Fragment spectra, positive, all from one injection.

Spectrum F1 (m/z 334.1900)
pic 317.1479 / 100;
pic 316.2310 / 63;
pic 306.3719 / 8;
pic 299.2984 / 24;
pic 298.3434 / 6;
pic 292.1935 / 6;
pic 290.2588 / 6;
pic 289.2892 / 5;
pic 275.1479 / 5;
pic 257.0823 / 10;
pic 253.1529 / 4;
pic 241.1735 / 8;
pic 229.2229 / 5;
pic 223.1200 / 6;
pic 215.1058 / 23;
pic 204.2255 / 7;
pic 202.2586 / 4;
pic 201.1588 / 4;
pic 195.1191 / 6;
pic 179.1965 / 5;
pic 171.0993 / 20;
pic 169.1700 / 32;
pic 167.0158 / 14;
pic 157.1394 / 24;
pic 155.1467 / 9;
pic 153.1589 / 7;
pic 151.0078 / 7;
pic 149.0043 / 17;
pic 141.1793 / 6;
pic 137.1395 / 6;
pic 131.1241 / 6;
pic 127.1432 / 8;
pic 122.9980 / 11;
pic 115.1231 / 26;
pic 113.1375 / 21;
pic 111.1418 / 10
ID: Small ions: 169.1700 C10H21N2+, 115.1231 C6H15N2+. No formula scored well. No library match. Retention 408 s.

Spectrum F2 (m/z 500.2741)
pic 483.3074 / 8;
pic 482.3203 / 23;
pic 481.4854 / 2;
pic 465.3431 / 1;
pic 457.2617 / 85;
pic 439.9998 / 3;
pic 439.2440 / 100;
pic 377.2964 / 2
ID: Tentative composition C23H44NNaO7P+. This scan alone may not settle the call. Retention 428 s.

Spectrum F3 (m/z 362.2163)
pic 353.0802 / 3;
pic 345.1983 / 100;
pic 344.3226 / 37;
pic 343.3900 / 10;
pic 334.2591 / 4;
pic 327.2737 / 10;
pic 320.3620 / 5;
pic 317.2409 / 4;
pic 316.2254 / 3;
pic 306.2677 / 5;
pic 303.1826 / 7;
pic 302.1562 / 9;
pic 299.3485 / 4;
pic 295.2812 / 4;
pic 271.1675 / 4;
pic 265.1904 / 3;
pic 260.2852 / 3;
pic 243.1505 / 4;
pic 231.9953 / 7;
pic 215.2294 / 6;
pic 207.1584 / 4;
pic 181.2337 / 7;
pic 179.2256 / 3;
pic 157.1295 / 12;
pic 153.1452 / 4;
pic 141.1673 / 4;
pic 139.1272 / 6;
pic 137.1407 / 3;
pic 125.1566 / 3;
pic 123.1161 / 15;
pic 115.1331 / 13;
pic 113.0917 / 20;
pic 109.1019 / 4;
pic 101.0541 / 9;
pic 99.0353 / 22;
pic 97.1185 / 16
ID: The ion is C17H32NO7+. This scan alone may not settle the call. Retention 443 s.

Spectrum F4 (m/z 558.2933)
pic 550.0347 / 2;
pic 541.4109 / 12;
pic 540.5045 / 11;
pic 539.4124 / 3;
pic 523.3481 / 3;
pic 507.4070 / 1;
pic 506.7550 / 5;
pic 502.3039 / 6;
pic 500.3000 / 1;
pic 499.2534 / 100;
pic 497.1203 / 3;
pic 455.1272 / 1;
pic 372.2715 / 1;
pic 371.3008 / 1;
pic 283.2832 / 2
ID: The ion is C26H50KNO7P+. Another ion of the same compound would help confirm this. Some main peaks are unassigned, so the spectrum may be mixed. Retention 419 s.

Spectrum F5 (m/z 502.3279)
pic 502.3285 / 100 = precursor;
pic 444.2589 / 4;
pic 443.2555 / 20 = C23H40O6P+;
pic 361.2735 / 1 = C23H37O3+;
pic 307.2629 / 1;
pic 263.2368 / 1 = C18H31O+;
pic 184.0731 / 2 = C5H15NO4P+;
pic 181.0258 / 3 = C5H10O5P+;
pic 166.0627 / 1;
pic 163.0153 / 9 = C5H8O4P+;
pic 124.9997 / 5 = C2H6O4P+;
pic 123.1167 / 1;
pic 109.1009 / 1;
pic 95.0852 / 1 = C7H11+
ID: Probably LPC O-18:4, C26H48NO6P, as [M+H]+. (p = 0.87). Retention 413 s.

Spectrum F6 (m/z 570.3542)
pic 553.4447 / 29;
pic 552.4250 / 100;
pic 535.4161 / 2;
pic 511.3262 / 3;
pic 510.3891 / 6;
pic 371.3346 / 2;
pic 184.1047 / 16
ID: The ion is C30H53NO7P+. This scan alone may not settle the call. Some main peaks are unassigned, so the spectrum may be mixed. Retention 442 s.

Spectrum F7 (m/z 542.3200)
pic 542.3215 / 18 = precursor;
pic 484.2505 / 2;
pic 483.2477 / 100 = C23H41NaO7P+;
pic 337.2734 / 2;
pic 146.9817 / 6 = C2H5NaO4P+;
pic 104.1067 / 41 = C5H14NO+
ID: Ion C26H50NNaO7P+, likely [M+Na]+ of C26H50NO7P; structure open. Class: Glycerophospholipids. (p = 0.97). Retention 410 s.

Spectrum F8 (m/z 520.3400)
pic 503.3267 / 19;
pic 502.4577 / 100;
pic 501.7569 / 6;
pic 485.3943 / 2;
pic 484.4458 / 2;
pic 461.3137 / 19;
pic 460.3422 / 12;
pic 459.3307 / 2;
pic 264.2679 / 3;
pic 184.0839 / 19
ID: The ion is C26H51NO7P+. This scan alone may not settle the call. Some main peaks are unassigned, so the spectrum may be mixed. Retention 444 s.

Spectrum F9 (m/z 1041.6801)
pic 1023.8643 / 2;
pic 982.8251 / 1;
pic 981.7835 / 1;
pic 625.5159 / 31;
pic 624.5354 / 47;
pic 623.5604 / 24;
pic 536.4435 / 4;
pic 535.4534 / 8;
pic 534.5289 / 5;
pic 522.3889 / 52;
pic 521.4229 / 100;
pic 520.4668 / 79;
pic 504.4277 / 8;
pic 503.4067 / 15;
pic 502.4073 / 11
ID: Tentative composition C52H101N2O14P2+. What was isolated is the M+2 isotope of that ion. Retention 416 s.

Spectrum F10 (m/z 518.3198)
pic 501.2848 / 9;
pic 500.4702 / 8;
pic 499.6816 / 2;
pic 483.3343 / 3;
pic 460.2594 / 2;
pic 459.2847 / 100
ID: Tentatively the lipid LPC 16:0 (C24H50NO7P, [M+Na]+). This scan alone may not settle the call. (p = 0.59). Retention 448 s.

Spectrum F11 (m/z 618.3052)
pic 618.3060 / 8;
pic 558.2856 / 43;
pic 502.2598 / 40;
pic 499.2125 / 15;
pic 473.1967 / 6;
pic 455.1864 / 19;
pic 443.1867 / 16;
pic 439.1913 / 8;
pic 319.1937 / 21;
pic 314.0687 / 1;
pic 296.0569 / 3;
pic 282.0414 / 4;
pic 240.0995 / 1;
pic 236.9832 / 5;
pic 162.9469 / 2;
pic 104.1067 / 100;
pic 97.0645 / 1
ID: Losses from the precursor: C2H4O2 to 558.2856. Small ions: 104.1067 C5H14NO+. No formula scored well. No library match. Retention 419 s.

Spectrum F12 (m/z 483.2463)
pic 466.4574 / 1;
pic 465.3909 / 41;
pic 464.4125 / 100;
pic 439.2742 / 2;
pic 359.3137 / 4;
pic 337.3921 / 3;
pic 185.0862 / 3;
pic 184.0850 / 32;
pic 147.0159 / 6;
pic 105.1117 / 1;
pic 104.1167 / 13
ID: Tentative composition C23H41NaO7P+. Another ion of the same compound would help confirm this. Retention 413 s.

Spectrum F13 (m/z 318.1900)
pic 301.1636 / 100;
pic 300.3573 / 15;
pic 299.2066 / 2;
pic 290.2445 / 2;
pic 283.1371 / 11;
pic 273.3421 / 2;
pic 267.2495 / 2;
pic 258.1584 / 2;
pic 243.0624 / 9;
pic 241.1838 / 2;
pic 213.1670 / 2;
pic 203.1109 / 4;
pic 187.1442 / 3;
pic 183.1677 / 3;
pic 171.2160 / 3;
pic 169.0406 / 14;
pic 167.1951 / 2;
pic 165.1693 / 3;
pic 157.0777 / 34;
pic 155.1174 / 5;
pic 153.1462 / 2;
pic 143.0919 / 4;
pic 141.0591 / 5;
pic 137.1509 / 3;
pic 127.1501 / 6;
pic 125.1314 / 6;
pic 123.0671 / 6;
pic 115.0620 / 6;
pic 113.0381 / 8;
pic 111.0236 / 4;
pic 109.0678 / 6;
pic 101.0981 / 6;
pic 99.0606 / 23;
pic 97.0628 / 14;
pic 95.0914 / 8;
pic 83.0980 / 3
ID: Tentative composition C15H28NO6+. This scan alone may not settle the call. Retention 430 s.

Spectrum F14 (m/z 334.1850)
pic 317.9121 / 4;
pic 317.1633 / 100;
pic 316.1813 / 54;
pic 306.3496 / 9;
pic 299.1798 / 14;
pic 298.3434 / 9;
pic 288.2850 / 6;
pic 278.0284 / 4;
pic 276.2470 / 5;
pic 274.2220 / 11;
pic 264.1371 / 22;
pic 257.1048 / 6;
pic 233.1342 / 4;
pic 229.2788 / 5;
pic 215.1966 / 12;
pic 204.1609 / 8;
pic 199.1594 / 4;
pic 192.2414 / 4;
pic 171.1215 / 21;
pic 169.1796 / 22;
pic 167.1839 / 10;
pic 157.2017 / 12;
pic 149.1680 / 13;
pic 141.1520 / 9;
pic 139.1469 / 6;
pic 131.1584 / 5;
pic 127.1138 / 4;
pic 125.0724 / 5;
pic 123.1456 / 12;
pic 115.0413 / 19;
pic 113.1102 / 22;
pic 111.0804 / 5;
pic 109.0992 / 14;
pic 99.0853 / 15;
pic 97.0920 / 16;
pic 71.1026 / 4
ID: The ion is C15H28NO7+. This scan alone may not settle the call. Retention 444 s.

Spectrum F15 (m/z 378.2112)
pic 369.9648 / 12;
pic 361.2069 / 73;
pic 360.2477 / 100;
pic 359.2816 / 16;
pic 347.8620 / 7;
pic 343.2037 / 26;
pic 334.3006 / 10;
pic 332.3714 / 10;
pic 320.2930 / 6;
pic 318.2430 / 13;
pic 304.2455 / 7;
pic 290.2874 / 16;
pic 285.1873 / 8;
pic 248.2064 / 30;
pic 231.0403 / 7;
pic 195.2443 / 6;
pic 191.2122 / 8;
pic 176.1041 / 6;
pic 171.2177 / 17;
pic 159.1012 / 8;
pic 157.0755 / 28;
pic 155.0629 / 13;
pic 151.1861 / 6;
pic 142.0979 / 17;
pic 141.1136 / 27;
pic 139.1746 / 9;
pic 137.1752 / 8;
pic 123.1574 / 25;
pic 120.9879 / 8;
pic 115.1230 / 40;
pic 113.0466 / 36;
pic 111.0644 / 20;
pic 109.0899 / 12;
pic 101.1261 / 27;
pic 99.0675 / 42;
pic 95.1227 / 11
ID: Small ions: 159.1012 C8H15O3+, 157.0755 C10H9N2+, 115.1230 C6H15N2+. No formula scored well. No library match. Retention 418 s.

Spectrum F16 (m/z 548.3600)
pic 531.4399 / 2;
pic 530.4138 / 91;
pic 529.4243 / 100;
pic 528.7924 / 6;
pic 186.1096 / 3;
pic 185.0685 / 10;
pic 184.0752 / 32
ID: The ion is C28H53NO7P+. What was isolated is the M+2 isotope of that ion. Retention 439 s.

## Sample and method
Mass spectrometer: LTQ Velos ETD
Study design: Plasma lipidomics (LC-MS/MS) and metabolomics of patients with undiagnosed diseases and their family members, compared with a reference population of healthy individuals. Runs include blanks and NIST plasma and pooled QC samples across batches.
Method: LC-MS/MS lipidomics, positive mode
Run type: pooled QC
Project: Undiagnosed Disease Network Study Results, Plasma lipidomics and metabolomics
